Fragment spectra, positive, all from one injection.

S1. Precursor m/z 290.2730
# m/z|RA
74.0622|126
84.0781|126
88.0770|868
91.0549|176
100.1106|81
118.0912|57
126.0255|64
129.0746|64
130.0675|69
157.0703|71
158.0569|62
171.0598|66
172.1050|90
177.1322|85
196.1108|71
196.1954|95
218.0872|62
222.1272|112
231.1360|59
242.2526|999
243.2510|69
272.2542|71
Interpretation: By mass alone: 88.0770 C4H10NO+. RT 1.3 min.

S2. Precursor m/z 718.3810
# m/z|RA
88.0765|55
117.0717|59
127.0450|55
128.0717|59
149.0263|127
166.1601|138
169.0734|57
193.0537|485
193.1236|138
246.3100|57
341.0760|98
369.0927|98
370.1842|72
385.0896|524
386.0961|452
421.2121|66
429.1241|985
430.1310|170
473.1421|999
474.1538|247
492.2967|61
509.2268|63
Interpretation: By mass alone: 166.1601 C11H20N+, 128.0717 C6H10NO2+, 88.0765 C4H10NO+. RT 1.3 min.

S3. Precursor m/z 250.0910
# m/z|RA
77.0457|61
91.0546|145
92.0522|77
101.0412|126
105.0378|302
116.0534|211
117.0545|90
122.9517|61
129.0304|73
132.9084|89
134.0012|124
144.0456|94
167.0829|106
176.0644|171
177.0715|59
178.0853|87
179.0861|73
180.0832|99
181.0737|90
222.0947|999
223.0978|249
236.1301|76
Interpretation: Precursor loses CO to 222.0947. By mass alone: 91.0546 C7H7+. RT 1.6 min.

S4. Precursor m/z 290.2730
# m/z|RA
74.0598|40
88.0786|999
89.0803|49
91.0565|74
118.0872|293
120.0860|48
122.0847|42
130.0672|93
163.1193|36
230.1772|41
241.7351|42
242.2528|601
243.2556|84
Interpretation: Best ion formula, uncertain: C16H36NO3+. Some main peaks are unassigned, so the spectrum may be mixed. RT 1.2 min.

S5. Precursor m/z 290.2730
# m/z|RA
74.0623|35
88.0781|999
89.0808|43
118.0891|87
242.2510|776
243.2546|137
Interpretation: Best ion formula, uncertain: C16H36NO3+. Some main peaks are unassigned, so the spectrum may be mixed. RT 1.1 min.

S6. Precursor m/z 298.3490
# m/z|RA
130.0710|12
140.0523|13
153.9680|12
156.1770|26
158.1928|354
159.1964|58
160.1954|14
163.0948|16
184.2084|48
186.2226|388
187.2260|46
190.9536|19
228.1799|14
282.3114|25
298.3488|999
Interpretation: The ion is C20H44N+. This scan alone may not settle the call. RT 1.7 min.

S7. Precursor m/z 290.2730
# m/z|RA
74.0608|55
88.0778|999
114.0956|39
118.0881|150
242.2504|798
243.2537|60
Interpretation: Best ion formula, uncertain: C16H36NO3+. Some main peaks are unassigned, so the spectrum may be mixed. RT 1.1 min.

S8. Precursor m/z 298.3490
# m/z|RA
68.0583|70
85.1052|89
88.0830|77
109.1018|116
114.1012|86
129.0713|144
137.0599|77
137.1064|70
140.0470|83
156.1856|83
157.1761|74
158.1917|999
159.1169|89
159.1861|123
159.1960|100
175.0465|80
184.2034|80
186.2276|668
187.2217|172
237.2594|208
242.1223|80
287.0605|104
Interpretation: By mass alone: 158.1917 C10H24N+. RT 1.8 min.

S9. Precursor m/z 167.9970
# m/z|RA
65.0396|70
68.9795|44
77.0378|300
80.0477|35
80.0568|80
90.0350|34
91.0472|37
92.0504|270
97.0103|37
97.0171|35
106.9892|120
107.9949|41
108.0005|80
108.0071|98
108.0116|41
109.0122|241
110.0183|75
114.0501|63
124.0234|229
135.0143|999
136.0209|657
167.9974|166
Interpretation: Unassigned. RT 1.7 min.

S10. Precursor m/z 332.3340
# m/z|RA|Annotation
240.2698|999|C16H34N+ (loss of C7H8)
241.2747|105|
332.3312|105|C23H42N+ (precursor)
Interpretation: Tentatively Benzyl-dimethyl-tetradecylammonium, CCCCCCCCCCCCCC[N+](C)(C)Cc1ccccc1 or a related isomer (C23H42N, [M]+). Class: Benzene and substituted derivatives. RT 2.0 min.
Ranked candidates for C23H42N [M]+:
Benzyl-dimethyl-tetradecylammonium, CCCCCCCCCCCCCC[N+](C)(C)Cc1ccccc1, p=0.69
benzyl-dodecyl-diethylazanium, CCCCCCCCCCCC[N+](CC)(CC)Cc1ccccc1, p=0.04
something else, p=0.27

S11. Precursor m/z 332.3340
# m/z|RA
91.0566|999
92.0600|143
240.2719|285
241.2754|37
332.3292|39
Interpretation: The ion is C23H42N+. This scan alone may not settle the call. Some main peaks are unassigned, so the spectrum may be mixed. RT 2.1 min.

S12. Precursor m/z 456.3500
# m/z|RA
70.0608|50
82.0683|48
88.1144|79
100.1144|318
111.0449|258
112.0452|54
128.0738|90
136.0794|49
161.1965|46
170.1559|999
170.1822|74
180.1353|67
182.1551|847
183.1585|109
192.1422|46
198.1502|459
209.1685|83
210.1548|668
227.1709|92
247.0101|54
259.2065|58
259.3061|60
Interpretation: By mass alone: 170.1559 C10H20NO+, 111.0449 C6H7O2+. RT 1.3 min.

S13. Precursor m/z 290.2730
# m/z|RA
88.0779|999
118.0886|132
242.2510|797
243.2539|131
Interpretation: Best ion formula, uncertain: C16H36NO3+. Some main peaks are unassigned, so the spectrum may be mixed. RT 1.1 min.

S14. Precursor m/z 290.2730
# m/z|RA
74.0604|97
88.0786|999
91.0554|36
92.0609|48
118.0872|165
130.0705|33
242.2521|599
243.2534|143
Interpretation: Best ion formula, uncertain: C16H36NO3+. Some main peaks are unassigned, so the spectrum may be mixed. RT 1.2 min.

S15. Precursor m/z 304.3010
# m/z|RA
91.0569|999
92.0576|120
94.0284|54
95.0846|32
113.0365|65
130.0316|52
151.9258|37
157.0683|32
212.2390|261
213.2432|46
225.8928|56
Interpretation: Best ion formula, uncertain: C21H38N+. This scan alone may not settle the call. Some main peaks are unassigned, so the spectrum may be mixed. RT 1.4 min.

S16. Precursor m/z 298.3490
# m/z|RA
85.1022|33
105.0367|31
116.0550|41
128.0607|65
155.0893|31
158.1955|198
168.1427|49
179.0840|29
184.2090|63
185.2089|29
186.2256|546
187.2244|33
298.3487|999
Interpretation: The ion is C20H44N+. This scan alone may not settle the call. RT 1.8 min.

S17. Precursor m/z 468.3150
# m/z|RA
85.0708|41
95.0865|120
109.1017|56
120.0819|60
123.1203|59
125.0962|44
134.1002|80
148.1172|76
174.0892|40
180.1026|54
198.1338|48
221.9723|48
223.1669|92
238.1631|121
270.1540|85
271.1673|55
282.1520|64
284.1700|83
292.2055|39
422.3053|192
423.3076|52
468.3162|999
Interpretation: Best ion formula, uncertain: C29H42NO4+. RT 2.1 min.

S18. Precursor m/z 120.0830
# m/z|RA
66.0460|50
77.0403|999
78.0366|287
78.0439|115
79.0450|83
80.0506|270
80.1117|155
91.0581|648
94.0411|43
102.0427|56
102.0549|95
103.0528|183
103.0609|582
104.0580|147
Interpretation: Precursor loses C3H6 to 78.0366. By mass alone: 80.0506 C5H6N+. RT 1.1 min.

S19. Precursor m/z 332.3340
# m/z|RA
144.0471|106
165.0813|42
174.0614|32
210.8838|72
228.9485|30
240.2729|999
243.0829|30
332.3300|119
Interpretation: The ion is C23H42N+. Some main peaks are unassigned, so the spectrum may be mixed. RT 2.1 min.

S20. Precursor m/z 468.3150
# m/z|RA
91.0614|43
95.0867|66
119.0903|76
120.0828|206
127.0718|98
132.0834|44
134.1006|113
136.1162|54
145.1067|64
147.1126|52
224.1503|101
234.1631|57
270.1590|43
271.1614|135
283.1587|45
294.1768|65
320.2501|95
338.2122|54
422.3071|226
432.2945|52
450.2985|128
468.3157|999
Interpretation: Best ion formula, uncertain: C29H42NO4+. RT 2.1 min.

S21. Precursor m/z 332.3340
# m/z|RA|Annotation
110.0839|39|
115.0603|66|
145.1018|59|C11H13+
240.2712|999|C16H34N+ (loss of C7H8)
241.2787|128|
242.2741|91|
245.8990|39|
285.2857|103|
288.7698|32|
332.3347|229|C23H42N+ (precursor)
Interpretation: [M]+ of C23H42N; probably Benzyl-dimethyl-tetradecylammonium, CCCCCCCCCCCCCC[N+](C)(C)Cc1ccccc1 or a near isomer. Class: Benzene and substituted derivatives. RT 2.0 min.
Ranked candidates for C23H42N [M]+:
Benzyl-dimethyl-tetradecylammonium, CCCCCCCCCCCCCC[N+](C)(C)Cc1ccccc1, p=0.90
something else, p=0.10

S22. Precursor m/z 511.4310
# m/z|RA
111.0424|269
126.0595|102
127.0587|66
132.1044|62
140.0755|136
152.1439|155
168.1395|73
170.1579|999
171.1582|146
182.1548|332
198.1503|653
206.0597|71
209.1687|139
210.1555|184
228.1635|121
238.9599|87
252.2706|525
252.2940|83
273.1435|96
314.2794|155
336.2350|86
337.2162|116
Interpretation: By mass alone: 168.1395 C10H18NO+, 152.1439 C10H18N+. RT 1.6 min.

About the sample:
Instrument: Xevo G2 Q-Tof
Preparation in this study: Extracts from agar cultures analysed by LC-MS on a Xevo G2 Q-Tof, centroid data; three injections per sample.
This injection: run type: medium control; medium: LB
Title: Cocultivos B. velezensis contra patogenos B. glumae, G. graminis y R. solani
Keywords: coculture
Accession: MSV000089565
